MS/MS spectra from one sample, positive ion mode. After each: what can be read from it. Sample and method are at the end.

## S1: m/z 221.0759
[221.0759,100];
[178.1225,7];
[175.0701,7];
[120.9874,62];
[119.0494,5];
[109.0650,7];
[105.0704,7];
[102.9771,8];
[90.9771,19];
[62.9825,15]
Losses from the precursor: CH2O2 to 175.0701. By mass alone: 109.0650 C7H9O+, 105.0704 C8H9+. Formula candidates: C9H18O2PS+ (score 0.11, explains 51%). RT = 2.7 min

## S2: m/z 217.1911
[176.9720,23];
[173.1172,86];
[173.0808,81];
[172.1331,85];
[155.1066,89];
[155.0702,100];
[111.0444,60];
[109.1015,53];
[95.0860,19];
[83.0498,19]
Ion formula probably C11H25N2O2+. This ion alone may not settle the call. Some main peaks are unassigned, so the spectrum may be mixed. RT = 2.7 min

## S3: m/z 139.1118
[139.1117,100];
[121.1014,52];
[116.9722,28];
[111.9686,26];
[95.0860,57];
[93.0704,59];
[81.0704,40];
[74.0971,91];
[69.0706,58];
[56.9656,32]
Ion formula C9H15O+; adduct and structure open. RT = 3.1 min.
Ranked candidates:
- Trans,cis-2,6-Nonadienal, CCC=CCCC=CC=O as [M+H]+: 0.05
- 4-Hydroxynonenal, CCCCCC(O)C=CC=O as [M+H-H2O]+: 0.05
- 2-prop-2-enylcyclohexan-1-one, C=CCC1CCCCC1=O as [M+H]+: 0.03
- something else: 0.87
Peaks:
- 139.1117 precursor
- 121.1014 C9H13+
- 95.0860 C7H11+
- 93.0704 C7H9+
- 81.0704 C6H9+
- 69.0706 C5H9+

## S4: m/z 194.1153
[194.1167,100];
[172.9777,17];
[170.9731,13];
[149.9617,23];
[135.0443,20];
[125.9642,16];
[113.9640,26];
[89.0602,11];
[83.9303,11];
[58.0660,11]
Reads as inorganic or metal-containing ion. A better scan would help confirm this. RT = 2.8 min

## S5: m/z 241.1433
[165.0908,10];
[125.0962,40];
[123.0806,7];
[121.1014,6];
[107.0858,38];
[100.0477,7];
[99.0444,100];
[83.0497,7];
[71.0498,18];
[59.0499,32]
Ion C13H21O4+, likely [M+H]+ of C13H20O4; structure open. RT = 2.7 min.
Ranked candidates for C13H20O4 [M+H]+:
- 6,6-dimethylundecane-2,5,7,10-tetrone, CC(=O)CCC(=O)C(C)(C)C(=O)CCC(C)=O (in silico): 0.13
- tridecane-2,5,9,12-tetrone, CC(=O)CCC(=O)CCCC(=O)CCC(C)=O: 0.08
- CC12CCC3(OO1)C(C)(C)CCC(=O)C3(C)O2: 0.03
- something else: 0.76
Peaks:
- 165.0908 C10H13O2+
- 125.0962 C8H13O+
- 123.0806 C8H11O+
- 121.1014 C9H13+
- 107.0858 C8H11+
- 99.0444 C5H7O2+
- 83.0497 C5H7O+
- 71.0498 C4H7O+
- 59.0499 C3H7O+

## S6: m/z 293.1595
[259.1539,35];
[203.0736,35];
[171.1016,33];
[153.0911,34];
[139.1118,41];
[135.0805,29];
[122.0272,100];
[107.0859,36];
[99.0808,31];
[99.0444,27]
Ion formula C13H25O7+; adduct and structure open. A better scan would help confirm this. RT = 2.8 min

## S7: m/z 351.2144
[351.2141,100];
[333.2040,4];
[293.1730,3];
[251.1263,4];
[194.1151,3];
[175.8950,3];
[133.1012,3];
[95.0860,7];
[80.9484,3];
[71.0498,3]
Ion formula probably C18H32NaO5+. Possibly formed in the source. RT = 3.0 min.
Peaks:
- 351.2141 precursor
- 333.2040 C18H30NaO4+
- 293.1730 C15H26NaO4+
- 251.1263 C12H20NaO4+
- 133.1012 C10H13+
- 95.0860 C7H11+
- 71.0498 C4H7O+

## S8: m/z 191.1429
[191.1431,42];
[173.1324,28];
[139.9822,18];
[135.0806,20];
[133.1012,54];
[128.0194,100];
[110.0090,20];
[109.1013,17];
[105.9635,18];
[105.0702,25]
Ion formula C13H19O+; adduct and structure open. RT = 2.8 min

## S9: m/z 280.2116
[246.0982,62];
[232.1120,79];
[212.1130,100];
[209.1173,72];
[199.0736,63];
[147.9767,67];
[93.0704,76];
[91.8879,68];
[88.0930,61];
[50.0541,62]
Ion formula probably C13H30NO5+. This ion alone may not settle the call. Some main peaks are unassigned, so the spectrum may be mixed. RT = 2.6 min

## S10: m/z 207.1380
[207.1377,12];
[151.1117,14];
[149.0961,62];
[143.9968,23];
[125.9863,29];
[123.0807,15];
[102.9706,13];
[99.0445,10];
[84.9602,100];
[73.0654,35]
Ion formula C13H19O2+; adduct and structure open. Possibly formed in the source. Some main peaks are unassigned, so the spectrum may be mixed. RT = 2.7 min

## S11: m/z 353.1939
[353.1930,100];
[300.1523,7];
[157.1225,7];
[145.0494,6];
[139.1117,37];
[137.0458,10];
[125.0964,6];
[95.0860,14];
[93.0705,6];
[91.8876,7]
Ion formula probably C17H30NaO6+. A better scan would help confirm this. RT = 2.8 min.
Peaks:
- 353.1930 precursor
- 157.1225 C9H17O2+
- 145.0494 C6H9O4+
- 139.1117 C9H15O+
- 137.0458 C4H9O5+
- 125.0964 C8H13O+
- 95.0860 C7H11+
- 93.0705 C7H9+

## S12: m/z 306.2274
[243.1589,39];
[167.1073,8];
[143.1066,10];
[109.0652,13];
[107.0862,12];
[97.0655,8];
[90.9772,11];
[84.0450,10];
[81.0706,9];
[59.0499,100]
Ion C15H32NO5+, likely [M+NH4]+ of C15H28O5; structure open. RT = 2.7 min.
Peaks:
- 243.1589 C13H23O4+
- 167.1073 C10H15O2+
- 143.1066 C8H15O2+
- 109.0652 C7H9O+
- 107.0862 C8H11+
- 97.0655 C6H9O+
- 81.0706 C6H9+
- 59.0499 C3H7O+

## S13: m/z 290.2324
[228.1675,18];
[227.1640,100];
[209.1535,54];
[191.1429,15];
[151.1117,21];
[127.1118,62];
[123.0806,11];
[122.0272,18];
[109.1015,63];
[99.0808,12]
Ion C15H32NO4+, likely [M+NH4]+ of C15H28O4; structure open. RT = 2.8 min.
Peaks:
- 227.1640 C13H23O3+
- 209.1535 C13H21O2+
- 191.1429 C13H19O+
- 151.1117 C10H15O+
- 127.1118 C8H15O+
- 123.0806 C8H11O+
- 109.1015 C8H13+
- 99.0808 C6H11O+

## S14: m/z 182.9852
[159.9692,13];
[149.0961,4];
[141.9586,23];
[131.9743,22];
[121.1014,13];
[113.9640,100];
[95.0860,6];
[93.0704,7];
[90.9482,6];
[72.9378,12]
Reads as inorganic or metal-containing ion. RT = 2.9 min

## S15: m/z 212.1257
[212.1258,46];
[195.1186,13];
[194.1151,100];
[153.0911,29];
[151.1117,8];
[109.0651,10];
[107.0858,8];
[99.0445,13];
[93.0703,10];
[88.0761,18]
Losses from the precursor: H2O to 194.1151. By mass alone: 88.0761 C4H10NO+. Formula candidates: C9H19NNaO3+ (score 0.35, explains 64%). RT = 2.7 min

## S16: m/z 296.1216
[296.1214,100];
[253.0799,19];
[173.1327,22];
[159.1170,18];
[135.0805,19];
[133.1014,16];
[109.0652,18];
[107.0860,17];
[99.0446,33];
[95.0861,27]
Ion formula C17H18N3S+; adduct and structure open. RT = 3.1 min

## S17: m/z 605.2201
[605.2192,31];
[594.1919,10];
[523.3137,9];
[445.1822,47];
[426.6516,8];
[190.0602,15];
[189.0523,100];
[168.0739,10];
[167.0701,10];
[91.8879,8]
Ion formula probably C28H38NaO13+. RT = 2.7 min.
Peaks:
- 605.2192 precursor
- 190.0602 C9H11NaO3+•
- 189.0523 C9H10NaO3+
- 167.0701 C9H11O3+

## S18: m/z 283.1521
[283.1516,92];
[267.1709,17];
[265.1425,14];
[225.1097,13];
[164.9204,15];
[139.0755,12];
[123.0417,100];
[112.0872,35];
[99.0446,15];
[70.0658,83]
Losses from the precursor: H2O to 265.1425. By mass alone: 112.0872 C5H10N3+, 99.0446 C5H7O2+. RT = 2.7 min

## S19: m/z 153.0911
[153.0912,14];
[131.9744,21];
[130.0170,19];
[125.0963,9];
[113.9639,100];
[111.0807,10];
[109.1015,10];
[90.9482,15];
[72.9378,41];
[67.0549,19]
Ion C9H13O2+, likely [M+H]+ of C9H12O2; structure open. Some main peaks are unassigned, so the spectrum may be mixed. RT = 3.1 min

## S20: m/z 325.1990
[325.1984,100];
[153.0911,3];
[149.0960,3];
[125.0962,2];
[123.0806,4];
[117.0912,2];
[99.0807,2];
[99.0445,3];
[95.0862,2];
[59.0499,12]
Ion formula probably C16H30NaO5+. This ion alone may not settle the call. RT = 3.1 min.
Peaks:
- 325.1984 precursor
- 153.0911 C9H13O2+
- 149.0960 C10H13O+
- 125.0962 C8H13O+
- 123.0806 C8H11O+
- 117.0912 C6H13O2+
- 99.0807 C6H11O+
- 99.0445 C5H7O2+
- 95.0862 C7H11+
- 59.0499 C3H7O+

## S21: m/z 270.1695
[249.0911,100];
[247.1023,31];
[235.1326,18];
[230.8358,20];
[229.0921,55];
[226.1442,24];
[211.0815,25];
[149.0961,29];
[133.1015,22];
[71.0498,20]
Losses from the precursor: H2O + NH3 to 235.1326. By mass alone: 149.0961 C10H13O+, 133.1015 C10H13+. RT = 3.0 min

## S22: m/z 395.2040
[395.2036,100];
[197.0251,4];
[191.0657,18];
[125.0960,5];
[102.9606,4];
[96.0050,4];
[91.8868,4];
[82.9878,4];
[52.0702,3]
Ion formula C19H32NaO7+; adduct and structure open. This ion alone may not settle the call. RT = 3.0 min

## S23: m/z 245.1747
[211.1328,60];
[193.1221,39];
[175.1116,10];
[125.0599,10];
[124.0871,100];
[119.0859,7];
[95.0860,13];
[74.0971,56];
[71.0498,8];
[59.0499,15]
Ion formula C13H25O4+; adduct and structure open. A better scan would help confirm this. RT = 2.7 min

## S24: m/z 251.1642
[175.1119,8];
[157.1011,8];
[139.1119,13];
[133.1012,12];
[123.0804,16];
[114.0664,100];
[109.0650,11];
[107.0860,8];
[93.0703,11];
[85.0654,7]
Ion formula C15H23O3+; adduct and structure open. RT = 2.9 min

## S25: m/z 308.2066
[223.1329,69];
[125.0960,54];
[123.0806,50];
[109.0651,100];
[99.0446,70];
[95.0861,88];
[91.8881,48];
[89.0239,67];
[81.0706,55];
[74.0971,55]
Ion formula probably C14H30NO6+. RT = 2.9 min.
Peaks:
- 223.1329 C13H19O3+
- 125.0960 C8H13O+
- 123.0806 C8H11O+
- 109.0651 C7H9O+
- 99.0446 C5H7O2+
- 95.0861 C7H11+
- 89.0239 C3H5O3+
- 81.0706 C6H9+
- 74.0971 C4H12N+

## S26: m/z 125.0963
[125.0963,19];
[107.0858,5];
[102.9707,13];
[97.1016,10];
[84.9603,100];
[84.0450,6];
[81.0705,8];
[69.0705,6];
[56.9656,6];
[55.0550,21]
Ion C8H13O+, likely [M+H]+ of C8H12O; structure open. Some main peaks are unassigned, so the spectrum may be mixed. RT = 3.0 min

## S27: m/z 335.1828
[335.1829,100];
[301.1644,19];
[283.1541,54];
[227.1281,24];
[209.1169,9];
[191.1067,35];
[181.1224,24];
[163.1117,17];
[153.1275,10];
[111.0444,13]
Ion C17H28NaO5+, likely [M+Na]+ of C17H28O5; structure open. A better scan would help confirm this. RT = 3.1 min.
Ranked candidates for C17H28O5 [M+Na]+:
- Arteether, CCOC1OC2OC3(C)CCC4C(C)CCC(C1C)C24OO3: 0.24
- something else: 0.76
Peaks:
- 335.1829 precursor
- 283.1541 C15H23O5+
- 227.1281 C12H19O4+
- 209.1169 C12H17O3+
- 191.1067 C12H15O2+
- 181.1224 C11H17O2+
- 163.1117 C11H15O+
- 153.1275 C10H17O+
- 111.0444 C6H7O2+

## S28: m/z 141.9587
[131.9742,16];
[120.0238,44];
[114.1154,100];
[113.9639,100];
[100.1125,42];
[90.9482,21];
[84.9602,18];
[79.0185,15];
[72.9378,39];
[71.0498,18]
Reads as inorganic or metal-containing ion. RT = 2.8 min

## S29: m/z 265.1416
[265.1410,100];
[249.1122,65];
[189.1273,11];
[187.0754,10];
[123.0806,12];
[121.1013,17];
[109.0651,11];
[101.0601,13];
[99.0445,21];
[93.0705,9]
Ion formula probably C13H22NaO4+. This ion alone may not settle the call. RT = 2.7 min.
Peaks:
- 265.1410 precursor
- 189.1273 C13H17O+
- 123.0806 C8H11O+
- 121.1013 C9H13+
- 109.0651 C7H9O+
- 101.0601 C5H9O2+
- 99.0445 C5H7O2+
- 93.0705 C7H9+

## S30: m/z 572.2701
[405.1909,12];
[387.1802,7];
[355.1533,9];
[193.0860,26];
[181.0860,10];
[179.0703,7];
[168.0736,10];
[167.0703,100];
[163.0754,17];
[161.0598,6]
[M+NH4]+ of C27H38O12; a weak lead is Ssioriside, COc1cc(CC(CO)C(COC2OCC(O)C(O)C2O)Cc2cc(OC)c(O)c(OC)c2)cc(OC)c1O or something close to it. Likely class: Lignan glycosides. RT = 2.9 min.
Ranked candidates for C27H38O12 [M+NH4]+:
- Ssioriside, COc1cc(CC(CO)C(COC2OCC(O)C(O)C2O)Cc2cc(OC)c(O)c(OC)c2)cc(OC)c1O: 0.69
- something else: 0.31
Peaks:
- 405.1909 C22H29O7+
- 193.0860 C11H13O3+
- 181.0860 C10H13O3+
- 179.0703 C10H11O3+
- 167.0703 C9H11O3+
- 163.0754 C10H11O2+
- 161.0598 C10H9O2+

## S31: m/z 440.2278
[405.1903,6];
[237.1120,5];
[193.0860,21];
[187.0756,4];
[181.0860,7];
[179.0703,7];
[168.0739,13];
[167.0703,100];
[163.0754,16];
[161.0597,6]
[M+NH4]+ of C22H30O8; best candidate, uncertain: 5,5'-Dimethoxysecoisolariciresinol, COc1cc(CC(CO)C(CO)Cc2cc(OC)c(O)c(OC)c2)cc(OC)c1O. Likely class: Dibenzylbutane lignans. RT = 3.0 min.
Ranked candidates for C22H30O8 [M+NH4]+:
- 5,5'-Dimethoxysecoisolariciresinol, COc1cc(CC(CO)C(CO)Cc2cc(OC)c(O)c(OC)c2)cc(OC)c1O: 0.52
- something else: 0.48
Peaks:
- 237.1120 C13H17O4+
- 193.0860 C11H13O3+
- 187.0756 C12H11O2+
- 181.0860 C10H13O3+
- 179.0703 C10H11O3+
- 167.0703 C9H11O3+
- 163.0754 C10H11O2+
- 161.0597 C10H9O2+

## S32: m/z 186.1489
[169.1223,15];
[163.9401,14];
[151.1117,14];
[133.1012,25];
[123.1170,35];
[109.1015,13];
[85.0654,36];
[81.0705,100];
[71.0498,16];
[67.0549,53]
Ion C10H20NO2+, likely [M+NH4]+ of C10H16O2; structure open. RT = 3.0 min.
Peaks:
- 169.1223 C10H17O2+
- 151.1117 C10H15O+
- 133.1012 C10H13+
- 123.1170 C9H15+
- 109.1015 C8H13+
- 85.0654 C5H9O+
- 81.0705 C6H9+
- 71.0498 C4H7O+
- 67.0549 C5H7+

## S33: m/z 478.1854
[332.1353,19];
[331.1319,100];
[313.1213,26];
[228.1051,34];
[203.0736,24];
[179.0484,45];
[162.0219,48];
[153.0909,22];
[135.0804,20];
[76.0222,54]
Ion C19H32N3O9S+, likely [M+H]+ of C19H31N3O9S; structure open. Likely class: Carboxylic acids and derivatives. RT = 2.9 min.
Ranked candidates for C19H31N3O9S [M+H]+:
- CCCCCC(=O)C(CC(=O)O)SCC(NC(=O)CCC(N)C(=O)O)C(=O)NCC(=O)O (in silico): 0.05
- NC(CCC(=O)NC(CSC1CC(=O)OC1CCCCCO)C(=O)NCC(=O)O)C(=O)O (in silico): 0.04
- CCCCCC(=O)CC(SCC(NC(=O)CCC(N)C(=O)O)C(=O)NCC(=O)O)C(=O)O (in silico): 0.03
- something else: 0.88
Peaks:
- 228.1051 C11H18NO2S+
- 203.0736 C9H15O3S+
- 179.0484 C5H11N2O3S+
- 162.0219 C5H8NO3S+
- 153.0909 C9H13O2+
- 135.0804 C9H11O+
- 76.0222 C2H6NS+

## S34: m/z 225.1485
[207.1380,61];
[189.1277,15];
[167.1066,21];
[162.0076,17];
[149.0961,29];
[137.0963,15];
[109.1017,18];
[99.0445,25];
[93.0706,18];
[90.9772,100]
Ion C13H21O3+, likely [M+H]+ of C13H20O3; structure open. RT = 3.0 min.
Peaks:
- 207.1380 C13H19O2+
- 189.1277 C13H17O+
- 167.1066 C10H15O2+
- 149.0961 C10H13O+
- 137.0963 C9H13O+
- 109.1017 C8H13+
- 99.0445 C5H7O2+
- 93.0706 C7H9+

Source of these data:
Organism: Homo sapiens
MS platform: Q Exactive
Study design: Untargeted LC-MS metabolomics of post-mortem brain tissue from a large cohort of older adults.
Sample metadata: material: brain tissue
Dataset: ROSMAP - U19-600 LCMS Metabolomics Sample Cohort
Keywords: brain
Accession: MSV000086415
